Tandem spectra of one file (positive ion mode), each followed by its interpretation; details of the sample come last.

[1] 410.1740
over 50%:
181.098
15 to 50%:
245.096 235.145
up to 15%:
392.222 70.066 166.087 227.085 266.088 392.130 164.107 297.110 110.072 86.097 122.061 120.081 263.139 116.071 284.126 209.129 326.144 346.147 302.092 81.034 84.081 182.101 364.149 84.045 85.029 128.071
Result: Ranked ion formulas (unconfirmed): C19H28N3O5S+, score 0.51. Top candidate: [M+H]+ of C19H27N3O5S. Assuming C19H28N3O5S+: peaks explained: 245.096 C10H17N2O3S+, 235.145 C13H19N2O2+, 181.098 C9H13N2O2+, 70.066 C4H8N+. Retention 335 s.

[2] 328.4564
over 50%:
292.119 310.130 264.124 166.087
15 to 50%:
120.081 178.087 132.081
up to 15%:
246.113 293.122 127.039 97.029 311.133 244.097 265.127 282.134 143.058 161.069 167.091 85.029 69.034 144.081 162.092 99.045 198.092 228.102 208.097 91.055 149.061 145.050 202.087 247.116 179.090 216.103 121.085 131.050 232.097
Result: Small ions: 127.039 C6H7O3+, 120.081 C8H10N+, 97.029 C5H5O2+. Possible markers: 120.081 (phenylalanine immonium). Retention 336 s.

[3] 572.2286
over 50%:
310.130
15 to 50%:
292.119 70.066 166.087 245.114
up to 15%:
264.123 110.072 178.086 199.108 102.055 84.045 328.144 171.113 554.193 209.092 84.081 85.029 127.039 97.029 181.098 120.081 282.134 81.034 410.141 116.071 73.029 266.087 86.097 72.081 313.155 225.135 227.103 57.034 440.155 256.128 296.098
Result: Small ions: 171.113 C8H15N2O2+, 166.087 C9H12NO2+, 110.072 C5H8N3+, 102.055 C4H8NO2+, 97.029 C5H5O2+, 85.029 C4H5O2+, 84.081 C5H10N+, 84.045 C4H6NO+, 70.066 C4H8N+. Possible markers: 70.066 (proline immonium). Retention 334 s.

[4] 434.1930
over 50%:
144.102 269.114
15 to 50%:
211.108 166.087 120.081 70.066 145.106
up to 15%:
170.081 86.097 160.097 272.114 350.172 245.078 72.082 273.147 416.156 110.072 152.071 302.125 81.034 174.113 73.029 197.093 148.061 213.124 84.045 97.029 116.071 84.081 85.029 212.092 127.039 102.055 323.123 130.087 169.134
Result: Small ions: 174.113 C8H16NO3+, 160.097 C7H14NO3+, 152.071 C8H10NO2+, 144.102 C7H14NO2+, 120.081 C8H10N+, 110.072 C5H8N3+, 97.029 C5H5O2+, 86.097 C5H12N+, 84.045 C4H6NO+, 81.034 C5H5O+, 73.029 C3H5O2+, 72.082 C4H10N+, 70.066 C4H8N+. Possible markers: 120.081 (phenylalanine immonium), 70.066 (proline immonium). Retention 335 s.

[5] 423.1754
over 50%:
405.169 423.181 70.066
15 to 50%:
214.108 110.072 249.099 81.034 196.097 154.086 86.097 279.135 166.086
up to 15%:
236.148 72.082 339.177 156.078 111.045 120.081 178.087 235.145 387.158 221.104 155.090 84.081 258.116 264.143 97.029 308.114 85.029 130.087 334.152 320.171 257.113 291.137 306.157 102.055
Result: Small ions: 156.078 C6H10N3O2+, 130.087 C6H12NO2+, 120.081 C8H10N+, 110.072 C5H8N3+, 102.055 C4H8NO2+, 97.029 C5H5O2+, 86.097 C5H12N+, 85.029 C4H5O2+, 84.081 C5H10N+, 81.034 C5H5O+, 72.082 C4H10N+, 70.066 C4H8N+. Possible markers: 110.072 (histidine immonium), 86.097 (leucine or isoleucine immonium), 70.066 (proline immonium). Retention 336 s.

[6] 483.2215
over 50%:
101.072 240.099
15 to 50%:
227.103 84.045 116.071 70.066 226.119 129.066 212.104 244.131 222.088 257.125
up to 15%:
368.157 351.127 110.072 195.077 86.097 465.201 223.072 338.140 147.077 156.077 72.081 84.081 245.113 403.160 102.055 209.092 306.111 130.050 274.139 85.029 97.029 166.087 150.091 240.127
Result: Small ions: 156.077 C6H10N3O2+, 147.077 C5H11N2O3+, 129.066 C5H9N2O2+, 116.071 C5H10NO2+, 110.072 C5H8N3+, 101.072 C4H9N2O+, 86.097 C5H12N+, 84.081 C5H10N+, 84.045 C4H6NO+, 72.081 C4H10N+, 70.066 C4H8N+. Possible markers: 84.045 (glutamate or glutamine fragment), 70.066 (proline immonium). Retention 336 s.

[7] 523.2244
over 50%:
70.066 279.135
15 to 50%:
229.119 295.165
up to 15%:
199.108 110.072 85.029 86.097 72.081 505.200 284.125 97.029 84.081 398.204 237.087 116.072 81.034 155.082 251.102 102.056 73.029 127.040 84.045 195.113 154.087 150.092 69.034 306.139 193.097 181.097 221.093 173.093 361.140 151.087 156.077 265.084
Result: Small ions: 155.082 C7H11N2O2+, 127.040 C6H7O3+, 116.072 C5H10NO2+, 110.072 C5H8N3+, 102.056 C4H8NO2+, 97.029 C5H5O2+, 86.097 C5H12N+, 85.029 C4H5O2+, 84.081 C5H10N+, 84.045 C4H6NO+, 81.034 C5H5O+, 73.029 C3H5O2+, 72.081 C4H10N+, 70.066 C4H8N+. Possible markers: 70.066 (proline immonium). Retention 335 s.

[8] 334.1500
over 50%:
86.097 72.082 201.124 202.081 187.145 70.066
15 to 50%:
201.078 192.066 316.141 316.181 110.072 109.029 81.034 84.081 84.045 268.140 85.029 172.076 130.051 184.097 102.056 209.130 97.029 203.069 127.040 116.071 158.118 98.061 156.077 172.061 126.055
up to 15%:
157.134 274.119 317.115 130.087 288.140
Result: Losses from the precursor: H2O to 316.141, C6H8O6 to 158.118. Small ions: 158.118 C8H16NO2+, 157.134 C8H17N2O+, 156.077 C6H10N3O2+, 130.087 C6H12NO2+, 130.051 C5H8NO3+, 127.040 C6H7O3+, 126.055 C6H8NO2+, 116.071 C5H10NO2+, 110.072 C5H8N3+, 109.029 C6H5O2+, 102.056 C4H8NO2+, 98.061 C5H8NO+, 97.029 C5H5O2+, 86.097 C5H12N+, 84.081 C5H10N+, 84.045 C4H6NO+, 81.034 C5H5O+, 72.082 C4H10N+, 70.066 C4H8N+. Possible markers: 110.072 (histidine immonium), 86.097 (leucine or isoleucine immonium), 84.081 (lysine or pipecolate immonium). Retention 334 s.

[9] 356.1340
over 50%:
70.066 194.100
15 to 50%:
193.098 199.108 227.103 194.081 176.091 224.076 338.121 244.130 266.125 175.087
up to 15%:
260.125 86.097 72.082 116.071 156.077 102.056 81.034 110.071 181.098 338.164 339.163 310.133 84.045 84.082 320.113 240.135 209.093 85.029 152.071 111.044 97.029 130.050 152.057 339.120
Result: Small ions: 156.077 C6H10N3O2+, 130.050 C5H8NO3+, 116.071 C5H10NO2+, 111.044 C6H7O2+, 110.071 C5H8N3+, 102.056 C4H8NO2+, 97.029 C5H5O2+, 86.097 C5H12N+, 85.029 C4H5O2+, 84.082 C5H10N+, 84.045 C4H6NO+, 81.034 C5H5O+, 72.082 C4H10N+, 70.066 C4H8N+. Possible markers: 70.066 (proline immonium). Retention 335 s.

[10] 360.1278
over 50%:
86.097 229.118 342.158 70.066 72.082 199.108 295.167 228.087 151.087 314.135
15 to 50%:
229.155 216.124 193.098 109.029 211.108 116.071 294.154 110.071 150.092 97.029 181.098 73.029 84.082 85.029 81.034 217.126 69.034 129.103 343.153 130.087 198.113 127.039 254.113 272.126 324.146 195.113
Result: Losses from the precursor: C5H8O4 to 228.087. Small ions: 150.092 C9H12NO+, 130.087 C6H12NO2+, 129.103 C6H13N2O+, 127.039 C6H7O3+, 116.071 C5H10NO2+, 110.071 C5H8N3+, 109.029 C6H5O2+, 97.029 C5H5O2+, 86.097 C5H12N+, 85.029 C4H5O2+, 84.082 C5H10N+, 81.034 C5H5O+, 73.029 C3H5O2+, 72.082 C4H10N+, 70.066 C4H8N+, 69.034 C4H5O+. Possible markers: 110.071 (histidine immonium), 86.097 (leucine or isoleucine immonium), 84.082 (lysine or pipecolate immonium). Retention 334 s.

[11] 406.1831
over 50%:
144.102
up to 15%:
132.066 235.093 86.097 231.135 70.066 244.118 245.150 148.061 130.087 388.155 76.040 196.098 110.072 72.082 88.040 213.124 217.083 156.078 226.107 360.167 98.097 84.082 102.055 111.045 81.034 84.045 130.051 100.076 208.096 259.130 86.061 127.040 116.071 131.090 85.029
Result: Small ions: 144.102 C7H14NO2+, 132.066 C5H10NO3+, 130.087 C6H12NO2+, 86.097 C5H12N+, 70.066 C4H8N+. Retention 335 s.

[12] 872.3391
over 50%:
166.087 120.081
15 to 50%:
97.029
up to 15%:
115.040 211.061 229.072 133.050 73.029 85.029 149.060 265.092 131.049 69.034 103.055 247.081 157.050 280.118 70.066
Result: Small ions: 133.050 C5H9O4+, 120.081 C8H10N+, 115.040 C5H7O3+, 97.029 C5H5O2+. Possible markers: 120.081 (phenylalanine immonium). Retention 335 s.

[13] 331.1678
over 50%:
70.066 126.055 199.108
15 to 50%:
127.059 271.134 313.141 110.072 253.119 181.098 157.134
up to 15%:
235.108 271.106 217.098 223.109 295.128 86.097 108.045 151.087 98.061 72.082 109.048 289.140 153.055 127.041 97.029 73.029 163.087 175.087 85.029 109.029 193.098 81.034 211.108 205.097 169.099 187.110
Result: Small ions: 157.134 C8H17N2O+, 153.055 C8H9O3+, 126.055 C6H8NO2+, 110.072 C5H8N3+, 109.029 C6H5O2+, 108.045 C6H6NO+, 98.061 C5H8NO+, 97.029 C5H5O2+, 86.097 C5H12N+, 85.029 C4H5O2+, 73.029 C3H5O2+, 72.082 C4H10N+, 70.066 C4H8N+. Possible markers: 110.072 (histidine immonium), 70.066 (proline immonium). Retention 335 s.

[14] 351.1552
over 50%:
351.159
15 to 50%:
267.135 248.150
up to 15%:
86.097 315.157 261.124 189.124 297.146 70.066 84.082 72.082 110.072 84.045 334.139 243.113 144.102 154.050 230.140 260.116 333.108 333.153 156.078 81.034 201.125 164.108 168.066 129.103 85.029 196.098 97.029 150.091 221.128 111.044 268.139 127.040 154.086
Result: Ranked ion formulas (unconfirmed): C17H23N2O6+, score 0.51. Top candidate: [M+H]+ of C17H22N2O6. Assuming C17H23N2O6+: assigned ions: 297.146 C14H21N2O5+, 267.135 C13H19N2O4+, 261.124 C14H17N2O3+, 243.113 C14H15N2O2+, 230.140 C11H20NO4+, 201.125 C9H17N2O3+, 196.098 C10H14NO3+, 189.124 C8H17N2O3+, 168.066 C8H10NO3+, 164.108 C10H14NO+, 154.050 C7H8NO3+, 144.102 C7H14NO2+, 129.103 C6H13N2O+, 97.029 C5H5O2+, 86.097 C5H12N+, 85.029 C4H5O2+, 84.082 C5H10N+, 84.045 C4H6NO+, 81.034 C5H5O+, 72.082 C4H10N+, 70.066 C4H8N+. Retention 334 s.

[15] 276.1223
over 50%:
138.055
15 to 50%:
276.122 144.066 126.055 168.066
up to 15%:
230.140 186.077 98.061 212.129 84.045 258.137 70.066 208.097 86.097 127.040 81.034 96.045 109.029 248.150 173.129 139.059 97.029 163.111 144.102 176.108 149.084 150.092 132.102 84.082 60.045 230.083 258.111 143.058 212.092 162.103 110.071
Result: Ranked ion formulas (unconfirmed): C15H18NO4+, score 0.90. Top candidate: [M+H]+ of C15H17NO4. Assuming C15H18NO4+: fragment formulas: 208.097 C11H14NO3+, 186.077 C8H12NO4+, 168.066 C8H10NO3+, 144.066 C6H10NO3+, 138.055 C7H8NO2+, 126.055 C6H8NO2+, 98.061 C5H8NO+, 84.045 C4H6NO+, 70.066 C4H8N+. Retention 335 s.

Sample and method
Source given for the study: cereal vinegar sediment (food)
Mass spectrometer: Q Exactive HF-X
Method: positive mode, HSS T3, Q Exactive HF-X
Material: cereal vinegar sediment
Extract: 80% methanol
Dataset: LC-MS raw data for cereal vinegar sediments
